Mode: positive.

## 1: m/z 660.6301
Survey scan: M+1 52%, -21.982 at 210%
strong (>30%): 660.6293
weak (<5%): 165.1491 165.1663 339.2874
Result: Composition C41H83NNaO3+; not identified further. Another ion of the same compound would help confirm this. Elutes at 882 s. CE 25.

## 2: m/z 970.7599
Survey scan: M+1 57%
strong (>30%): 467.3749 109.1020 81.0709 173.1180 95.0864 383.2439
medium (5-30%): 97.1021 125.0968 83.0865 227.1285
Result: Low-mass fragments fit 109.1020 C8H13+, 97.1021 C7H13+, 95.0864 C7H11+, 83.0865 C6H11+, 81.0709 C6H9+. Formula: undetermined. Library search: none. Elutes at 883 s. CE 25.

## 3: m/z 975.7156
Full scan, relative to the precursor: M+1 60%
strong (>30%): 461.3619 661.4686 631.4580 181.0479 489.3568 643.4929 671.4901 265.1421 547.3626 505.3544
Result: Formula: undetermined. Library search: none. Elutes at 883 s. CE 25.

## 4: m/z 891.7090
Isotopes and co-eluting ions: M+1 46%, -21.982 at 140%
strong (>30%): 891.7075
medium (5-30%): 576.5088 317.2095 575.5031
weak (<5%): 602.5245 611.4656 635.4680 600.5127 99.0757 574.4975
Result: Ion formula probably C55H96NaO7+. Class: Glycerolipids. Estimated probability 0.86. Elutes at 884 s. CE 25.
Fragment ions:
575.5031 C35H68NaO4+
635.4680 C39H64NaO5+
891.7075 C55H96NaO7+ precursor

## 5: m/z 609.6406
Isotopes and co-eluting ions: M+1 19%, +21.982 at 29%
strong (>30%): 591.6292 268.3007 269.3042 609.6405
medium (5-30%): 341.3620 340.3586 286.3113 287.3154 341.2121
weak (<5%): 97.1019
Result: Composition C40H82NO2+; not identified further. What was isolated is the M+1 isotope of that ion. Elutes at 885 s. CE 25.

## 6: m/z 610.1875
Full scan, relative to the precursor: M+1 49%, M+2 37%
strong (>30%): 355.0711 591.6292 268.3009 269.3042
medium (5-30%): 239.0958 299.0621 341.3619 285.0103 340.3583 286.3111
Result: Reads as siloxane background ion. This scan alone may not settle the call. Estimated probability 0.93. Elutes at 885 s. CE 25.

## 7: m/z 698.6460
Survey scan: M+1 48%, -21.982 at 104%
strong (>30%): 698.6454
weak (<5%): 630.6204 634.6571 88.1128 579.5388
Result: A weak lead: Cer 44:2;O2, C44H85NO3, [M+Na]+. Another ion of the same compound would help confirm this. Estimated probability 0.65. Elutes at 885 s. CE 25.
Fragment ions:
88.1128 C5H14N+
630.6204 C40H81NNaO2+
634.6571 C42H84NO2+
698.6454 C44H85NNaO3+ precursor

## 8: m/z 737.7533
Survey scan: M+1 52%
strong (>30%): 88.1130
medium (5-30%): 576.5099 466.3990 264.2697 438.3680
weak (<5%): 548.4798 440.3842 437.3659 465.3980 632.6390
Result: Low-mass fragments fit 88.1130 C5H14N+. Formula candidates: C47H97N2O3+, score 0.46. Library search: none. Elutes at 887 s. CE 25.

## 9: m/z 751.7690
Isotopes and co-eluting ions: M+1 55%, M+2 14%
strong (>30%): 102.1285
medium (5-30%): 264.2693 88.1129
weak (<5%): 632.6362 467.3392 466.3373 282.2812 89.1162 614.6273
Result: Low-mass fragments fit 102.1285 C6H16N+, 88.1129 C5H14N+. Formula candidates: C48H99N2O3+, score 0.24. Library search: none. Elutes at 888 s. CE 25.

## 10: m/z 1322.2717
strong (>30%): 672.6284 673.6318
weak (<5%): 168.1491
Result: Ion formula probably C84H166N2NaO6+. Another ion of the same compound would help confirm this. Some main peaks are unassigned, so the spectrum may be mixed. Elutes at 888 s. CE 25.

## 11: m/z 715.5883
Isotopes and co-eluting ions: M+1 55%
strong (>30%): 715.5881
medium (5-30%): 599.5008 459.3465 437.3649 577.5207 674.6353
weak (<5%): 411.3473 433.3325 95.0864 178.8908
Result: Composition C43H80NaO6+; not identified further. Class: Glycerolipids. Estimated probability 0.92. Elutes at 889 s. CE 25.
Fragment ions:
95.0864 C7H11+
411.3473 C23H48NaO4+
433.3325 C25H46NaO4+
459.3465 C27H48NaO4+
577.5207 C35H70NaO4+
715.5881 C43H80NaO6+ precursor

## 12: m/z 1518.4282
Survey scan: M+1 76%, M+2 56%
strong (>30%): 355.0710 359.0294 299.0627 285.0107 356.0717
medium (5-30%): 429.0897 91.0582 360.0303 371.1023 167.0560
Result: Reads as siloxane background ion. Estimated probability 0.95. Elutes at 889 s. CE 25.

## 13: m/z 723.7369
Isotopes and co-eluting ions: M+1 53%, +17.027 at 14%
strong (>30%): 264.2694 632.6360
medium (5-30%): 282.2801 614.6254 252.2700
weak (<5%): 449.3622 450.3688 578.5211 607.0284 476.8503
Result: Ion formula probably C46H95N2O3+. Elutes at 889 s. CE 25.

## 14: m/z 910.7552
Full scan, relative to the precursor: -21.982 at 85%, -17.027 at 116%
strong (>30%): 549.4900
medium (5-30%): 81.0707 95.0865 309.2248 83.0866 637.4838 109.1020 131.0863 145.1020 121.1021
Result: Ion formula probably C57H100NO7+. Elutes at 889 s. CE 25.
Fragment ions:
81.0707 C6H9+
83.0866 C6H11+
95.0865 C7H11+
109.1020 C8H13+
121.1021 C9H13+
131.0863 C10H11+
145.1020 C11H13+
309.2248 C22H29O+
549.4900 C35H65O4+

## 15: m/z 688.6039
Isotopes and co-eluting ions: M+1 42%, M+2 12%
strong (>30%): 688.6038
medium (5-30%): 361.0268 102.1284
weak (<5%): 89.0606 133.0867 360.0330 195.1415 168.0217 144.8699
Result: Composition C42H83KNO3+; not identified further. Another ion of the same compound would help confirm this. Elutes at 890 s. CE 25.

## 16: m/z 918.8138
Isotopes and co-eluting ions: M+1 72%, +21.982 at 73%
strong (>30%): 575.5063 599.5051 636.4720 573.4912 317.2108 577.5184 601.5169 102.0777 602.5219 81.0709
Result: Ion formula probably C57H108NO7+. This scan alone may not settle the call. Elutes at 890 s. CE 25.

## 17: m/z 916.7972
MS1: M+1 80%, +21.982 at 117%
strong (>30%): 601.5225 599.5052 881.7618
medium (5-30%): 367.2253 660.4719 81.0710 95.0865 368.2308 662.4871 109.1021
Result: Losses from the precursor: H2O + NH3 to 881.7618. Low-mass fragments fit 109.1021 C8H13+, 95.0865 C7H11+, 81.0710 C6H9+. Formula: undetermined. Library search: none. Elutes at 890 s. CE 25.

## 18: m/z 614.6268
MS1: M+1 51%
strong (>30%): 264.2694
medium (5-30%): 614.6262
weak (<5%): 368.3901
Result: Composition C42H80NO+; not identified further. Elutes at 891 s. CE 25.

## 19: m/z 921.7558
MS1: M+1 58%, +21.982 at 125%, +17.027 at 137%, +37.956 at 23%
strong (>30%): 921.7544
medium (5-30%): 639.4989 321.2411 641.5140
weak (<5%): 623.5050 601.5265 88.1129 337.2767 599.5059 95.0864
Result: Ion formula probably C57H102NaO7+. Elutes at 891 s. CE 25.
Fragment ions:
95.0864 C7H11+
337.2767 C21H37O3+
601.5265 C39H69O4+
623.5050 C39H68NaO4+
639.4989 C39H68NaO5+
641.5140 C39H70NaO5+
921.7544 C57H102NaO7+ precursor

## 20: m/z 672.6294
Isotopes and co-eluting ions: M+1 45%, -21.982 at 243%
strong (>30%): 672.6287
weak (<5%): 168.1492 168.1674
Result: Composition C42H83NNaO3+; not identified further. Another ion of the same compound would help confirm this. Elutes at 891 s. CE 25.

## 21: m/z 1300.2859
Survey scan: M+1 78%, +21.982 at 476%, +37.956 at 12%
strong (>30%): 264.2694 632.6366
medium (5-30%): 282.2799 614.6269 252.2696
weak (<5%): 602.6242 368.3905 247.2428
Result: Composition C84H167N2O6+; not identified further. Elutes at 891 s. CE 25.

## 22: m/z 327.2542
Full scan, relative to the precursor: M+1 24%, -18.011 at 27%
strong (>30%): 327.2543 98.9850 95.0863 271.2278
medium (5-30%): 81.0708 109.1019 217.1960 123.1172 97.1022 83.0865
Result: Composition C19H35O4+; not identified further. This scan alone may not settle the call. Estimated probability 0.95. Elutes at 892 s. CE 25.
Fragment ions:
81.0708 C6H9+
83.0865 C6H11+
95.0863 C7H11+
97.1022 C7H13+
109.1019 C8H13+
123.1172 C9H15+
217.1960 C16H25+
271.2278 C16H31O3+
327.2543 C19H35O4+ precursor

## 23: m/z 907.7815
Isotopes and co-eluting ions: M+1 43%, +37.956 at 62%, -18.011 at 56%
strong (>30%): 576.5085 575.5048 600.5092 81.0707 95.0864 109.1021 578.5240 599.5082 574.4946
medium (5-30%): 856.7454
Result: Composition C55H104NO8+; not identified further. What was isolated is the M+1 isotope of that ion. Elutes at 892 s. CE 25.

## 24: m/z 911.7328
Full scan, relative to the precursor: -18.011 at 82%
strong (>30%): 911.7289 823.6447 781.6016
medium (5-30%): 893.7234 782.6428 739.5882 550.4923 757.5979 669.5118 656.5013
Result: Losses from the precursor: H2O to 893.7234. Formula: undetermined. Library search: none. Elutes at 892 s. CE 25.

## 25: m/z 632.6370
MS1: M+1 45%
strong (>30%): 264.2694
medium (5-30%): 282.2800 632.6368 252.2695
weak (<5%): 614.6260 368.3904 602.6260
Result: Composition C42H82NO2+; not identified further. Another ion of the same compound would help confirm this. Elutes at 893 s. CE 25.

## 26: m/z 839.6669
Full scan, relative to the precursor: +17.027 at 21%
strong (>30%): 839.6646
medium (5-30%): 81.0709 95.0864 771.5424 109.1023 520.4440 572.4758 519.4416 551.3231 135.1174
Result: Low-mass fragments fit 135.1174 C10H15+, 109.1023 C8H13+, 95.0864 C7H11+, 81.0709 C6H9+. Formula: undetermined. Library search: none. Elutes at 894 s. CE 25.

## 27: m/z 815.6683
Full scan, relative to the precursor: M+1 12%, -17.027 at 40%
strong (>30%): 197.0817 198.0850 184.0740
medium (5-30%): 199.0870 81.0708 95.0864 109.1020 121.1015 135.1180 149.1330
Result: Low-mass fragments fit 149.1330 C11H17+, 135.1180 C10H15+, 121.1015 C9H13+, 109.1020 C8H13+, 95.0864 C7H11+, 81.0708 C6H9+. Formula: undetermined. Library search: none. Elutes at 895 s. CE 25.

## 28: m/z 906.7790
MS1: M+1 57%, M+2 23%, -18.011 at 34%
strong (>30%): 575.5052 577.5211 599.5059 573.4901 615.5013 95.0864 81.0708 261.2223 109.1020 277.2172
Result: Composition C55H104NO8+; not identified further. Class: Glycerolipids. Estimated probability 0.98. Elutes at 895 s. CE 25.
Fragment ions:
81.0708 C6H9+
95.0864 C7H11+
109.1020 C8H13+
261.2223 C18H29O+
277.2172 C18H29O2+
573.4901 C37H65O4+
577.5211 C37H69O4+

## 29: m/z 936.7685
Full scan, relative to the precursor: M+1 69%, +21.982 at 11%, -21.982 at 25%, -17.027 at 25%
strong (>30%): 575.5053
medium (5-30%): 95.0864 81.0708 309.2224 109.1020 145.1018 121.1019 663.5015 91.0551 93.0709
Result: Ion formula probably C59H102NO7+. Estimated probability 0.59. Elutes at 896 s. CE 25.
Fragment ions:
81.0708 C6H9+
91.0551 C7H7+
93.0709 C7H9+
95.0864 C7H11+
109.1020 C8H13+
121.1019 C9H13+
145.1018 C11H13+
309.2224 C22H29O+
663.5015 C43H67O5+

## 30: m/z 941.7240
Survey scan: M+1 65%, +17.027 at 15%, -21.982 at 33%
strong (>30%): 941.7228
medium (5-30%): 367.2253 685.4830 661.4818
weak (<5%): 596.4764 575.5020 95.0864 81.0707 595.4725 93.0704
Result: Low-mass fragments fit 95.0864 C7H11+, 93.0704 C7H9+, 81.0707 C6H9+. Formula: undetermined. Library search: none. Elutes at 896 s. CE 25.

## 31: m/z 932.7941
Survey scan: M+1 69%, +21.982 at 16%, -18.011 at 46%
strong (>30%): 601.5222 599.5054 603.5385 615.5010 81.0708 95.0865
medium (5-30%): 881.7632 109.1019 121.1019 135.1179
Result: Ion C57H106NO8+, likely [M+NH4]+ of C57H102O8; structure open. Estimated probability 0.93. Elutes at 896 s. CE 25.
Fragment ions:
81.0708 C6H9+
95.0865 C7H11+
109.1019 C8H13+
121.1019 C9H13+
135.1179 C10H15+
601.5222 C39H69O4+
603.5385 C39H71O4+
615.5010 C39H67O5+

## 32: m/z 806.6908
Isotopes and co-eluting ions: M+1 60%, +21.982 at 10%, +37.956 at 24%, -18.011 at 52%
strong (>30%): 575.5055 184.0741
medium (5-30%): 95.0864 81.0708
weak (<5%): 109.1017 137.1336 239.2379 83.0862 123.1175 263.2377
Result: Low-mass fragments fit 95.0864 C7H11+, 81.0708 C6H9+. Formula: undetermined. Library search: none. Elutes at 896 s. CE 25.

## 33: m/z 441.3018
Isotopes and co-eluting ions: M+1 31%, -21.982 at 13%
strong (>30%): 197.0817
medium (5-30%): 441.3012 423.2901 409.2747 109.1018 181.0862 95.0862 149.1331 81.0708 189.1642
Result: Ion formula probably C28H41O4+. Estimated probability 0.89. Elutes at 896 s. CE 25.
Fragment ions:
81.0708 C6H9+
95.0862 C7H11+
109.1018 C8H13+
149.1331 C11H17+
197.0817 C10H13O4+
441.3012 C28H41O4+ precursor

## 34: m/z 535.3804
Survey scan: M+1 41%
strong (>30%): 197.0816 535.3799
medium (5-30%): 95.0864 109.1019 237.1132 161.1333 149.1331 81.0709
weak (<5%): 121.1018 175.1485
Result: Ion formula probably C35H51O4+. Estimated probability 0.69. Elutes at 897 s. CE 25.
Fragment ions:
81.0709 C6H9+
95.0864 C7H11+
109.1019 C8H13+
121.1018 C9H13+
149.1331 C11H17+
161.1333 C12H17+
197.0816 C10H13O4+
237.1132 C13H17O4+
535.3799 C35H51O4+ precursor

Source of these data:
Instrument: Thermo Q Exactive Plus Orbitrap
Method: positive mode, reversed phase C18
Run type: pooled QC
Run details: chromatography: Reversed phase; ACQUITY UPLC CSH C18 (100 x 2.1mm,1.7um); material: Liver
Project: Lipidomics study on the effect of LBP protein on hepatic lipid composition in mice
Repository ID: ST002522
